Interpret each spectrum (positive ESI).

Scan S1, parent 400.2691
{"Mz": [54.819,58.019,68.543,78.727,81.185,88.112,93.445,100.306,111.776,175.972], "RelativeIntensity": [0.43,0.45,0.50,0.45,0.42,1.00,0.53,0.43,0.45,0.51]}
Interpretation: Best ion formula, uncertain: C21H38NO6+. Some main peaks are unassigned, so the spectrum may be mixed. The spectrum may be mixed. Retention time: 7 s. Collision energy 30.

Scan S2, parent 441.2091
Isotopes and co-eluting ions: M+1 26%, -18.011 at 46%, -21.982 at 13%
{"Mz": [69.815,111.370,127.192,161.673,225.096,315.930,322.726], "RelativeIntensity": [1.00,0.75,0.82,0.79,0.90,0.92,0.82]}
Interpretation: Composition C20H34NaO9+; not identified further. This ion alone may not settle the call. Some main peaks are unassigned, so the spectrum may be mixed. Retention time: 7 s. Collision energy 30.

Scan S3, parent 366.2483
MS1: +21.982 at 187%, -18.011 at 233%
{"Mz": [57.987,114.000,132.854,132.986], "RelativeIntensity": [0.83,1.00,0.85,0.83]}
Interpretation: Best ion formula, uncertain: C17H36NO7+. This ion alone may not settle the call. Some main peaks are unassigned, so the spectrum may be mixed. Retention time: 7 s. Collision energy 30.

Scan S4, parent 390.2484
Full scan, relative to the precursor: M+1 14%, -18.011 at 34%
{"Mz": [74.096,88.112,99.044,123.078,169.086,230.768,315.389,351.930,378.871], "RelativeIntensity": [0.32,1.00,0.53,0.40,0.54,0.33,0.34,0.31,0.31], "ion": ["C4H12N+","C5H14N+","C5H7O2+","","C9H13O3+","","","",""]}
Interpretation: Best ion formula, uncertain: C19H36NO7+. Estimated probability 0.62. Retention time: 9 s. Collision energy 30.

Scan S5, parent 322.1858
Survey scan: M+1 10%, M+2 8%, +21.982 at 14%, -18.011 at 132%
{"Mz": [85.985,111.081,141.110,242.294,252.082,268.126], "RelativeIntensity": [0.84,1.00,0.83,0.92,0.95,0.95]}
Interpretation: Best ion formula, uncertain: C14H28NO7+. This scan alone may not settle the call. Some main peaks are unassigned, so the spectrum may be mixed. Retention time: 9 s. Collision energy 30.

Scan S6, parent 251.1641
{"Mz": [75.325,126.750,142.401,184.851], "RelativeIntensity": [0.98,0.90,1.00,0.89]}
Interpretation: Best ion formula, uncertain: C15H23O3+. This scan alone may not settle the call. Some main peaks are unassigned, so the spectrum may be mixed. The spectrum may be mixed. Retention time: 8 s. Collision energy 30.

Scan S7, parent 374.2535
{"Mz": [59.061,68.530,83.755,88.112,113.059,255.709], "RelativeIntensity": [0.33,0.25,0.24,1.00,0.31,0.21], "ion": ["","","","C5H14N+","C6H9O2+",""]}
Interpretation: Best ion formula, uncertain: C19H36NO6+. This scan alone may not settle the call. Estimated probability 0.88. The spectrum may be mixed. Retention time: 10 s. Collision energy 30.

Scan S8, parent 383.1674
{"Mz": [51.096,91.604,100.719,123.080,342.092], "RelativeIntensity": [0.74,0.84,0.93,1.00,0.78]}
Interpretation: Best ion formula, uncertain: C17H28NaO8+. This ion alone may not settle the call. Some main peaks are unassigned, so the spectrum may be mixed. The spectrum may be mixed. Retention time: 8 s. Collision energy 30.

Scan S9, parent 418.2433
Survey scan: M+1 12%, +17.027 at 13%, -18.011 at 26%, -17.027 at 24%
{"Mz": [74.097,88.112,91.292,97.065,102.758,135.569,167.762,306.609], "RelativeIntensity": [0.59,1.00,0.34,0.65,0.35,0.35,0.38,0.38], "ion": ["C4H12N+","C5H14N+","","C6H9O+","","","",""]}
Interpretation: Best ion formula, uncertain: C20H36NO8+. This ion alone may not settle the call. Estimated probability 0.80. Retention time: 9 s. Collision energy 30.

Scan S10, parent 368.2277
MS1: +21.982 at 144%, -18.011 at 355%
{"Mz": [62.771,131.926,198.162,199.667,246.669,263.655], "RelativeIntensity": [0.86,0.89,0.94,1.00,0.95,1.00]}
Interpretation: Best ion formula, uncertain: C16H34NO8+. This ion alone may not settle the call. Some main peaks are unassigned, so the spectrum may be mixed. Retention time: 10 s. Collision energy 30.

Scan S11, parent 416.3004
{"Mz": [88.112,97.064,304.053,321.165], "RelativeIntensity": [1.00,0.26,0.25,0.29], "ion": ["C5H14N+","C6H9O+","",""]}
Interpretation: Best ion formula, uncertain: C22H42NO6+. Estimated probability 0.52. The spectrum may be mixed. Retention time: 10 s. Collision energy 30.

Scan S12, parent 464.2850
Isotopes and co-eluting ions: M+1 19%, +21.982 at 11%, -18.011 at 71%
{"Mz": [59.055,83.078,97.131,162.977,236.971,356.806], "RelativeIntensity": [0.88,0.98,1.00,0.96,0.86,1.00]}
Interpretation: Best ion formula, uncertain: C22H42NO9+. This ion alone may not settle the call. Some main peaks are unassigned, so the spectrum may be mixed. Retention time: 10 s. Collision energy 30.

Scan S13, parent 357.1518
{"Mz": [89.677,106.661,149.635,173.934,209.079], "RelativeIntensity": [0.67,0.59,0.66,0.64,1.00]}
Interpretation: Composition C15H26NaO8+; not identified further. This ion alone may not settle the call. Some main peaks are unassigned, so the spectrum may be mixed. The spectrum may be mixed. Retention time: 8 s. Collision energy 30.

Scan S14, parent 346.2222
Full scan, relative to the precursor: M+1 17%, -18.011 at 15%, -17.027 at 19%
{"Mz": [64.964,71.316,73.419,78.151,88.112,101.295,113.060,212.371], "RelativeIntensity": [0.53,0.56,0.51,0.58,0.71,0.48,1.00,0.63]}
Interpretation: Composition C17H32NO6+; not identified further. Some main peaks are unassigned, so the spectrum may be mixed. Retention time: 9 s. Collision energy 30.

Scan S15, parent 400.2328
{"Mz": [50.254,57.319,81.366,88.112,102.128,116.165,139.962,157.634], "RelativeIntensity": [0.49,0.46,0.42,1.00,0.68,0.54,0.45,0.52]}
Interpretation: Best ion formula, uncertain: C20H34NO7+. Some main peaks are unassigned, so the spectrum may be mixed. The spectrum may be mixed. Retention time: 7 s. Collision energy 30.

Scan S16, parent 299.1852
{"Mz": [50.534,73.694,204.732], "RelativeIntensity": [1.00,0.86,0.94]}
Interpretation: Best ion formula, uncertain: C16H27O5+. This ion alone may not settle the call. Some main peaks are unassigned, so the spectrum may be mixed. The spectrum may be mixed. Retention time: 8 s. Collision energy 30.

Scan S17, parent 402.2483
{"Mz": [57.976,64.009,88.112,101.983,105.018,113.060,322.165,367.901], "RelativeIntensity": [0.46,0.47,1.00,0.53,0.53,0.57,0.50,0.45], "ion": ["","","C5H14N+","C2NO4+","C3H5O4+","C6H9O2+","",""]}
Interpretation: Best ion formula, uncertain: C20H36NO7+. This ion alone may not settle the call. Estimated probability 0.72. The spectrum may be mixed. Retention time: 9 s. Collision energy 30.

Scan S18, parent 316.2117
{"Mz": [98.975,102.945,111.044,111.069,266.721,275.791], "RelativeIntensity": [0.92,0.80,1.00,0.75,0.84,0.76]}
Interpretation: Best ion formula, uncertain: C16H30NO5+. Some main peaks are unassigned, so the spectrum may be mixed. The spectrum may be mixed. Retention time: 9 s. Collision energy 30.

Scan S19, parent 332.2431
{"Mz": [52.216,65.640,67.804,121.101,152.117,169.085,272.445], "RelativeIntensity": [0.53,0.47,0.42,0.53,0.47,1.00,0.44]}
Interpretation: Composition C17H34NO5+; not identified further. This scan alone may not settle the call. Some main peaks are unassigned, so the spectrum may be mixed. The spectrum may be mixed. Retention time: 7 s. Collision energy 30.

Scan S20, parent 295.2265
{"Mz": [56.029,97.064,123.080,211.221], "RelativeIntensity": [0.48,0.52,1.00,0.48], "ion": ["","C6H9O+","C8H11O+",""]}
Interpretation: Best ion formula, uncertain: C18H31O3+. Estimated probability 0.88. The spectrum may be mixed. Retention time: 8 s. Collision energy 30.
Possible structures for C18H30O3 [M+H]+ (probability): CCCCC(C)CC1(CC)C=C(CC)C(=CC(=O)OC)O1 0.37; CCCCC(CC)CC1(C)C=C(CC)C(=CC(=O)OC)O1 0.11; 4-hydroxy-6-(11-methyldodecyl)-pyran-2-one, CC(C)CCCCCCCCCCc1cc(O)cc(=O)o1 0.06; other 0.46

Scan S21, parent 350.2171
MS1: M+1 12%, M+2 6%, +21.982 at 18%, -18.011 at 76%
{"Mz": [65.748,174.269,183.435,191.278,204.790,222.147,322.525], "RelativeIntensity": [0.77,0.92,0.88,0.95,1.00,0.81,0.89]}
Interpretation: Best ion formula, uncertain: C16H32NO7+. This scan alone may not settle the call. Some main peaks are unassigned, so the spectrum may be mixed. Retention time: 9 s. Collision energy 30.

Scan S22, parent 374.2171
{"Mz": [88.112,110.622,113.060,199.252], "RelativeIntensity": [1.00,0.29,0.47,0.38], "ion": ["C5H14N+","","C6H9O2+",""]}
Interpretation: Best ion formula, uncertain: C18H32NO7+. This scan alone may not settle the call. Estimated probability 0.73. The spectrum may be mixed. Retention time: 9 s. Collision energy 30.

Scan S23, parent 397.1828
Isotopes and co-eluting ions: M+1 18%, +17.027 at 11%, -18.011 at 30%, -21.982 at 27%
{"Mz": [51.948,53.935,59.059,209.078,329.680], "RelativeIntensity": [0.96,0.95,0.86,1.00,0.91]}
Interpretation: Best ion formula, uncertain: C18H30NaO8+. This ion alone may not settle the call. Some main peaks are unassigned, so the spectrum may be mixed. Retention time: 7 s. Collision energy 30.

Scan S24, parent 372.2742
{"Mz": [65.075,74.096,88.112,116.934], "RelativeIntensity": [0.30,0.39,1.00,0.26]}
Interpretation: Best ion formula, uncertain: C20H38NO5+. Estimated probability 0.83. The spectrum may be mixed. Retention time: 10 s. Collision energy 30.

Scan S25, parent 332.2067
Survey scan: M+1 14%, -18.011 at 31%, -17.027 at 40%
{"Mz": [88.112,90.047,97.065,101.060,169.086,193.875], "RelativeIntensity": [1.00,0.47,0.51,0.68,0.73,0.45], "ion": ["C5H14N+","C7H6+•","C6H9O+","C5H9O2+","C9H13O3+",""]}
Interpretation: Best ion formula, uncertain: C16H30NO6+. This scan alone may not settle the call. Estimated probability 0.88. Retention time: 9 s. Collision energy 30.

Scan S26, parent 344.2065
{"Mz": [88.112,134.124,167.094,257.184], "RelativeIntensity": [1.00,0.25,0.24,0.24], "ion": ["C5H14N+","","C9H13NO2+•",""]}
Interpretation: Best ion formula, uncertain: C17H30NO6+. This scan alone may not settle the call. Estimated probability 0.83. The spectrum may be mixed. Retention time: 10 s. Collision energy 30.

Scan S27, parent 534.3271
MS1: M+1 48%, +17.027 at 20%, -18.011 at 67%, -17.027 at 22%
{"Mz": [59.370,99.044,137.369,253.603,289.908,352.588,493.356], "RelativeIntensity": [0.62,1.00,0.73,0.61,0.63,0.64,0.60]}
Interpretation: Best ion formula, uncertain: C26H48NO10+. Some main peaks are unassigned, so the spectrum may be mixed. Retention time: 10 s. Collision energy 30.

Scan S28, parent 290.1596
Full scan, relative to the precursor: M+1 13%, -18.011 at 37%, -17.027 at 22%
{"Mz": [96.904,101.060,127.075,128.162,139.112,169.086,185.117,227.128,237.111,273.132], "RelativeIntensity": [0.12,0.29,0.22,0.11,0.17,1.00,0.16,0.31,0.18,0.15], "ion": ["","C5H9O2+","C7H11O2+","","C9H15O+","C9H13O3+","C10H17O3+","C12H19O4+","C13H17O4+","C13H21O6+"]}
Interpretation: Ion C13H24NO6+, likely [M+NH4]+ of C13H20O6; structure open. Estimated probability 0.82. Retention time: 9 s. Collision energy 30.

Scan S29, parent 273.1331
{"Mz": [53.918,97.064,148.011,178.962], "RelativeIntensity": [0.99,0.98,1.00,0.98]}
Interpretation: Composition C13H21O6+; not identified further. This ion alone may not settle the call. Some main peaks are unassigned, so the spectrum may be mixed. The spectrum may be mixed. Retention time: 8 s. Collision energy 30.

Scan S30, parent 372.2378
{"Mz": [57.009,88.112,108.908,304.379], "RelativeIntensity": [0.29,1.00,0.28,0.32], "ion": ["","C5H14N+","",""]}
Interpretation: Best ion formula, uncertain: C19H34NO6+. This ion alone may not settle the call. Estimated probability 0.83. The spectrum may be mixed. Retention time: 8 s. Collision energy 30.

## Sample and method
Species: Caenorhabditis elegans
Acquired on: Thermo Orbitrap ID-X Tribrid
Sample: medium: NGM plates with OP50, 51 mM NaCl; method: positive mode lipidomics, C18; time: day 1 adult; material: whole worms (day 1 adults); genotype: osm-8(dr170) ptr-23(dr180) double mutant; sample source: C.Elegans tissue
Study: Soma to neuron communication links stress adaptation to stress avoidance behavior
